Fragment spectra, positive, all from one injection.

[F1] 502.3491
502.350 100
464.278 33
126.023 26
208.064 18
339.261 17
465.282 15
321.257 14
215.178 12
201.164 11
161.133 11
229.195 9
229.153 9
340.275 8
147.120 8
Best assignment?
Tentative composition C30H48NO5+. This ion alone may not settle the call. Eluted at 285 s.

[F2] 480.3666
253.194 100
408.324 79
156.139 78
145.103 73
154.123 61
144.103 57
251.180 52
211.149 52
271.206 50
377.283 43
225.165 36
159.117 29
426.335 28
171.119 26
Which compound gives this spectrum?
Losses from the precursor: 3 H2O to 426.335. Fragments with one fitting formula: 159.117 C12H15+, 144.103 C7H14NO2+. Formula: undetermined. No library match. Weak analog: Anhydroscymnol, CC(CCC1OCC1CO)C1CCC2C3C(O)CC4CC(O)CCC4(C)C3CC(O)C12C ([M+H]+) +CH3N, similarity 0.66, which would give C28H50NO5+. Eluted at 284 s.

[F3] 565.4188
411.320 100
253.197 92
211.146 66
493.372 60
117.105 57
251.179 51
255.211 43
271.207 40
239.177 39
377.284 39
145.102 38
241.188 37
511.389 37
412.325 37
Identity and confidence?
Losses from the precursor: 3 H2O to 511.389. Fragments with one fitting formula: 145.102 C11H13+. Ranked ion formulas (unconfirmed): C32H57N2O6+ (score 0.27, explains 86%). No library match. Eluted at 277 s.

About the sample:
Source given for the study: animalia
Instrument: maXis
Preparation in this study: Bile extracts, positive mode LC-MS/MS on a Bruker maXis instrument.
Material: bile
Method: positive mode LC-MS/MS, maXis
Data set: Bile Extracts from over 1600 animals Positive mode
Keywords: Bile Acids, Animals, Bile Salts
Repository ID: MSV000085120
